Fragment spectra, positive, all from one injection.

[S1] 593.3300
large, 10-100%: 70.065 [C4H8N+] 122.071 [C6H8N3+] 251.095 267.120 [C12H17N3O4+•] 269.107 [C19H13N2+] 301.107 [C17H17O5+] 315.112 [C20H15N2O2+] 349.197 406.298 [C27H38N2O+•] 593.331 [C33H45N4O6+ (precursor)]
Best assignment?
Tentative composition C33H45N4O6+. This scan alone may not settle the call. (p = 0.57). Elutes at 294 s.
Chance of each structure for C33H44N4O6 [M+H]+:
Urobilinogen, CCC1=C(C)C(Cc2[nH]c(Cc3[nH]c(CC4NC(=O)C(C)=C4CC)c(C)c3CCC(=O)O)c(CCC(=O)O)c2C)NC1=O (37%)
CCC1=C(C)C(Cc2[nH]c(Cc3[nH]c(CC4NC(=O)C(CC)=C4C)c(C)c3CCC(=O)O)c(CCC(=O)O)c2C)NC1=O (3%)
not listed (60%)

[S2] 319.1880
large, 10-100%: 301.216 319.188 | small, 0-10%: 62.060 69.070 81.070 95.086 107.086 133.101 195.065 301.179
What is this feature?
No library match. No formula scored well. Low-mass fragments fit 133.101 C10H13+, 107.086 C8H11+, 95.086 C7H11+, 81.070 C6H9+, 69.070 C5H9+, 62.060 C2H8NO+. Elutes at 311 s.

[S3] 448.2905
large, 10-100%: 152.057 [C5H6N5O+] 430.281 [C23H36N5O3+ (H2O lost)] 448.291 [C23H38N5O4+ (precursor)] | small, 0-10%: 67.054 [C5H7+] 69.070 [C5H9+] 81.070 [C6H9+] 83.086 [C6H11+] 95.085 [C7H11+] 107.085 [C8H11+] 133.031
Which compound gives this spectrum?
C23H38N5O4+; most likely C23H37N5O4 as [M+H]+. No structure assigned. (p = 0.75). Elutes at 302 s.
Chance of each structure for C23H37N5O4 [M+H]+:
O=C(O)CCCCCCCCCCCCCCCCC(=O)Nc1nc2[nH]cnc2c(=O)[nH]1 (in silico) (18%)
not listed (82%)

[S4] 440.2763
large, 10-100%: 144.102 [C7H14NO2+] 184.073 [C5H15NO4P+] | small, 0-10%: 81.070 86.096 [C5H12N+] 95.085 [C7H11+] 107.085 [C8H11+] 109.101 [C8H13+] 119.085 121.101 125.000
Annotation?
A weak lead: LPC 12:0 or its isomer PC O-12:0, C20H42NO7P, [M+H]+. (p = 0.51). Elutes at 297 s.

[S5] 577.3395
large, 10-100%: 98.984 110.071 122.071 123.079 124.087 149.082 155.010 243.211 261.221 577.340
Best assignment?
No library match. No formula scored well. Low-mass fragments fit 124.087 C6H10N3+, 122.071 C6H8N3+, 110.071 C5H8N3+. Possible markers: 110.071 (histidine immonium). Elutes at 291 s.

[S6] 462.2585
large, 10-100%: 86.096 [C5H12N+] 95.085 [C7H11+] 104.107 [C5H14NO+] 146.981 [C2H5NaO4P+] 403.186 [C17H33NaO7P+ (C3H9N lost)] 462.261 [C20H42NNaO7P+ (precursor)] | small, 0-10%: 67.054 [C5H7+] 81.070 [C6H9+] 107.085 [C8H11+] 131.085 [C10H11+]
Best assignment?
Probably LPC 12:0, C20H42NO7P, as [M+Na]+. (p = 0.71). Elutes at 305 s.

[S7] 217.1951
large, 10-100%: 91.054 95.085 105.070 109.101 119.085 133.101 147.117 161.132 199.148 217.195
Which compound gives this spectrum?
Possibly a dimer of the ion at 109.101. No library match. No formula scored well. Mass differences fit C4H8 to 161.132. Low-mass fragments fit 161.132 C12H17+, 147.117 C11H15+, 133.101 C10H13+, 119.085 C9H11+, 109.101 C8H13+, 105.070 C8H9+, 95.085 C7H11+, 91.054 C7H7+. Possible markers: 91.054 (benzyl or tropylium). Elutes at 296 s.

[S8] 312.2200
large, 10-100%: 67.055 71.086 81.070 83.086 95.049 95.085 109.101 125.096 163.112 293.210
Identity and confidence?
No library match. No formula scored well. Low-mass fragments fit 109.101 C8H13+, 95.085 C7H11+, 95.049 C6H7O+, 83.086 C6H11+, 81.070 C6H9+, 71.086 C5H11+, 67.055 C5H7+. Elutes at 311 s.

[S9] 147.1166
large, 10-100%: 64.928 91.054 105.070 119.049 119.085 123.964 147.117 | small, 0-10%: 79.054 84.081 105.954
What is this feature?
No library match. No formula scored well. Mass differences fit C2H4 to 119.085, C3H6 to 105.070, C4H8 to 91.054. Low-mass fragments fit 119.085 C9H11+, 105.070 C8H9+, 91.054 C7H7+, 79.054 C6H7+. Possible markers: 91.054 (benzyl or tropylium). Elutes at 310 s.

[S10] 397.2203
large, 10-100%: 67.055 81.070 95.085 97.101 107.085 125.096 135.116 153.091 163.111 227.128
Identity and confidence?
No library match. No formula scored well. Low-mass fragments fit 135.116 C10H15+, 107.085 C8H11+, 97.101 C7H13+, 95.085 C7H11+, 81.070 C6H9+, 67.055 C5H7+. Elutes at 304 s.

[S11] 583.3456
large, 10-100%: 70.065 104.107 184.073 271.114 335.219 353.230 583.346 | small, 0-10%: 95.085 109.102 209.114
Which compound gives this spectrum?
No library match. No formula scored well. Low-mass fragments fit 109.102 C8H13+, 104.107 C5H14NO+, 95.085 C7H11+, 70.065 C4H8N+. Possible markers: 104.107 (choline), 70.065 (proline immonium). Elutes at 293 s.

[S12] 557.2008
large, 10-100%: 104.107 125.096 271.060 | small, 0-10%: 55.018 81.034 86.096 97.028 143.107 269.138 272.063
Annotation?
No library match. No formula scored well. Low-mass fragments fit 125.096 C8H13O+, 104.107 C5H14NO+. Elutes at 309 s.

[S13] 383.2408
large, 10-100%: 81.070 [C6H9+] 93.070 [C7H9+] 95.086 [C7H11+] 107.085 [C8H11+] 195.099 319.225 333.204 351.214 365.229 383.241 [C21H35O6+ (precursor)]
Identity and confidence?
Tentative composition C21H35O6+. Another ion of the same compound would help confirm this. (p = 0.71). Elutes at 311 s.

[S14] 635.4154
large, 10-100%: 95.085 [C7H11+] 107.085 [C8H11+] 109.101 [C8H13+] 121.101 [C9H13+] 141.018 [C6H5O4+] 161.132 [C12H17+] 163.148 [C12H19+] 189.164 [C14H21+] 203.179 [C15H23+] 423.362 [C30H47O+]
Annotation?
C36H59O9+; most likely C36H58O9 as [M+H]+. No structure assigned. (p = 0.89). Elutes at 299 s.
Chance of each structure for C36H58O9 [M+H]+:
soyasapogenol B 3-O-beta-glucuronide, CC1(C)CC(O)C2(C)CCC3(C)C(=CCC4C5(C)CCC(OC6OC(C(=O)O)C(O)C(O)C6O)C(C)(CO)C5CCC43C)C2C1 (17%)
not listed (83%)

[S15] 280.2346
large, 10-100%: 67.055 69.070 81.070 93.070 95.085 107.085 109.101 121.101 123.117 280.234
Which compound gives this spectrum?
Composition C18H31O2+; not identified further. Class: Fatty Acyls. What was isolated is the M+1 isotope of that ion. (p = 0.97). Elutes at 308 s.

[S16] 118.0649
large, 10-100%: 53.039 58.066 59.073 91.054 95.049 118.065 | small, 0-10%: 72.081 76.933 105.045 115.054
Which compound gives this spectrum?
Composition C8H8N+; not identified further. Elutes at 305 s.

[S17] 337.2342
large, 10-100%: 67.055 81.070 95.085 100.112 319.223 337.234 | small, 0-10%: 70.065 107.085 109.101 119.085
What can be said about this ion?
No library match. No formula scored well. Mass differences fit H2O to 319.223. Low-mass fragments fit 119.085 C9H11+, 109.101 C8H13+, 107.085 C8H11+, 100.112 C6H14N+, 95.085 C7H11+, 81.070 C6H9+, 70.065 C4H8N+, 67.055 C5H7+. Possible markers: 70.065 (proline immonium). Elutes at 303 s.

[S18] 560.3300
large, 10-100%: 86.096 [C5H12N+] 104.107 [C5H14NO+] 105.110 146.982 [C2H5NaO4P+] 500.246 501.256 | small, 0-10%: 134.060 [C8H8NO+] 376.254 377.264 [C21H38NaO4+ (C5H14NO4P lost)] 560.323
What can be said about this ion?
Probably LPC 18:1;O, C26H52NO8P, as [M+Na]+. (p = 0.86). Elutes at 303 s.

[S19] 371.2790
large, 10-100%: 67.055 [C5H7+] 79.054 [C6H7+] 81.070 [C6H9+] 93.070 [C7H9+] 95.085 [C7H11+] 105.070 [C8H9+] 107.086 [C8H11+] 109.101 [C8H13+] 121.101 [C9H13+] 125.096 [C8H13O+]
Identity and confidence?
Composition C21H39O5+; not identified further. (p = 0.99). Elutes at 306 s.

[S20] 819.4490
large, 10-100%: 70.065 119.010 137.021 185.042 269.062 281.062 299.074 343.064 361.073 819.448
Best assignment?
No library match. No formula scored well. Low-mass fragments fit 70.065 C4H8N+. Possible markers: 70.065 (proline immonium). Elutes at 308 s.

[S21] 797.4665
large, 10-100%: 85.028 [C4H5O2+] 95.085 [C7H11+] 109.101 [C8H13+] 141.018 [C6H5O4+] 163.060 [C6H11O5+] 189.164 [C14H21+] 203.179 [C15H23+] 217.195 [C16H25+] 423.362 [C30H47O+] 441.372 [C30H49O2+]
Annotation?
Tentatively Soyasaponin III, CC1(C)CC(O)C2(C)CCC3(C)C(=CCC4C5(C)CCC(OC6OC(C(=O)O)C(O)C(O)C6OC6OC(CO)C(O)C(O)C6O)C(C)(CO)C5CCC43C)C2C1 or a related isomer (C42H68O14, [M+H]+). (p = 0.52). Elutes at 301 s.
Chance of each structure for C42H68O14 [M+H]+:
Soyasaponin III, CC1(C)CC(O)C2(C)CCC3(C)C(=CCC4C5(C)CCC(OC6OC(C(=O)O)C(O)C(O)C6OC6OC(CO)C(O)C(O)C6O)C(C)(CO)C5CCC43C)C2C1 (29%)
not listed (71%)

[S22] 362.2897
large, 10-100%: 67.054 [C5H7+] 71.049 [C4H7O+] 81.070 [C6H9+] 95.085 [C7H11+] 109.101 [C8H13+] 125.096 [C8H13O+] 155.143 [C10H19O+] 173.117 [C9H17O3+ (C10H23NO2 lost)] 189.112 [C9H17O4+ (C10H23NO lost)] 346.274
What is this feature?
Tentative composition C19H40NO5+. Another ion of the same compound would help confirm this. (p = 0.70). Elutes at 298 s.

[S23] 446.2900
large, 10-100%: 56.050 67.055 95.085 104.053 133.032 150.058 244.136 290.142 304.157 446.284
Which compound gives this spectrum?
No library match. No formula scored well. Low-mass fragments fit 95.085 C7H11+, 67.055 C5H7+, 56.050 C3H6N+. Elutes at 303 s.

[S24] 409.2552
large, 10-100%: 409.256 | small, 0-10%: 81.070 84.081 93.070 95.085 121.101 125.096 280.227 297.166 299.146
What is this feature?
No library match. No formula scored well. Low-mass fragments fit 121.101 C9H13+, 95.085 C7H11+, 93.070 C7H9+, 84.081 C5H10N+, 81.070 C6H9+. Possible markers: 84.081 (lysine or pipecolate immonium). Elutes at 301 s.

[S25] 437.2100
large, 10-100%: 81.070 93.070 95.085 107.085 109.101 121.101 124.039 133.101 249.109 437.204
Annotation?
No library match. No formula scored well. Low-mass fragments fit 133.101 C10H13+, 124.039 C6H6NO2+, 121.101 C9H13+, 109.101 C8H13+, 107.085 C8H11+, 95.085 C7H11+, 93.070 C7H9+, 81.070 C6H9+. Elutes at 304 s.

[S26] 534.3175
large, 10-100%: 86.096 [C5H12N+] 104.107 [C5H14NO+] 184.073 [C5H15NO4P+] | small, 0-10%: 60.081 81.070 125.000 [C2H6O4P+] 185.077 475.243 516.306 534.317 [C26H49NO8P+ (precursor)]
Identity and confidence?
Probably PC 18:2, C26H48NO8P, as [M+H]+. (p = 0.88). Elutes at 307 s.

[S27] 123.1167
large, 10-100%: 67.055 [C5H7+ (C4H8 lost)] 68.997 79.018 81.070 [C6H9+ (C3H6 lost)] 95.013 95.085 [C7H11+ (C2H4 lost)] 123.117 [C9H15+ (precursor)] | small, 0-10%: 56.965 79.054 [C6H7+ (C3H8 lost)] 95.049
Annotation?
Composition C9H15+; not identified further. (p = 1.00). Elutes at 299 s.

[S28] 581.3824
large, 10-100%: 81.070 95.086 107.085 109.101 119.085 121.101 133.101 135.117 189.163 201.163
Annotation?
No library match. Tentative formulas, best first: C36H53O6+ (100% of fragment height). Assuming C36H53O6+: fragments: 201.163 C15H21+, 189.163 C14H21+, 135.117 C10H15+, 133.101 C10H13+, 121.101 C9H13+, 119.085 C9H11+, 109.101 C8H13+, 107.085 C8H11+, 95.086 C7H11+, 81.070 C6H9+. Elutes at 298 s.

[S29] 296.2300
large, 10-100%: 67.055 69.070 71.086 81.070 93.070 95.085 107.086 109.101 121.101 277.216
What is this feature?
Composition C18H31O3+; not identified further. What was isolated is the M+1 isotope of that ion. (p = 0.92). Elutes at 304 s.

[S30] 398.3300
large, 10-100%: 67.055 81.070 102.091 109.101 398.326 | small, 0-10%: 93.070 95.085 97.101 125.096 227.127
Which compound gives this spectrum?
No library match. No formula scored well. Low-mass fragments fit 125.096 C8H13O+, 109.101 C8H13+, 102.091 C5H12NO+, 97.101 C7H13+, 95.085 C7H11+, 93.070 C7H9+, 81.070 C6H9+, 67.055 C5H7+. Elutes at 295 s.

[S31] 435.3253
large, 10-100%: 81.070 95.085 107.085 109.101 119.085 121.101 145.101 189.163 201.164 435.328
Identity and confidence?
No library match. No formula scored well. Low-mass fragments fit 145.101 C11H13+, 121.101 C9H13+, 119.085 C9H11+, 109.101 C8H13+, 107.085 C8H11+, 95.085 C7H11+, 81.070 C6H9+. Elutes at 290 s.

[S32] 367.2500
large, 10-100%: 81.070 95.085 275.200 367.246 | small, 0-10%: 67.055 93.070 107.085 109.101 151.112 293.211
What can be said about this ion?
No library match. Tentative formulas, best first: C20H36N2O2P+ (91% of fragment height). Low-mass fragments fit 151.112 C10H15O+, 109.101 C8H13+, 107.085 C8H11+, 95.085 C7H11+, 93.070 C7H9+, 81.070 C6H9+, 67.055 C5H7+. Elutes at 292 s.

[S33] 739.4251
large, 10-100%: 71.049 [C4H7O+] 85.028 [C4H5O2+] 129.055 [C6H9O3+] 147.065 [C6H11O4+] 147.117 [C11H15+] 157.101 [C12H13+] 253.195 [C19H25+] | small, 0-10%: 57.034 [C3H5O+] 113.060 [C6H9O2+] 271.204 [C19H27O+]
Which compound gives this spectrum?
Tentatively CC1OC(OC2C(OC3CCC4(C)C(=CCC5C4CCC4(C)C5CC5OC6(CCC(CO)CO6)C(C)C54)C3)OC(CO)C(O)C2O)C(O)C(O)C1O or a related isomer (C39H62O13, [M+H]+). (p = 0.52). Elutes at 292 s.

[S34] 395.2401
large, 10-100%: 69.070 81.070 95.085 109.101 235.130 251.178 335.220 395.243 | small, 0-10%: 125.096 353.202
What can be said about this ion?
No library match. No formula scored well. Mass differences fit C2H4O2 to 335.220. Low-mass fragments fit 125.096 C8H13O+, 109.101 C8H13+, 95.085 C7H11+, 81.070 C6H9+, 69.070 C5H9+. Elutes at 310 s.

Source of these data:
Source given for the study: C57BL/6N
Mass spectrometer: Q Exactive
Time: post stress
Material: control food
Extract: methanol-water (1:1)
Method: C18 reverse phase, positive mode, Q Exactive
Latitude and longitude as deposited: 42.06 N, 87.67 W
Data set: ONR Primary - Stool
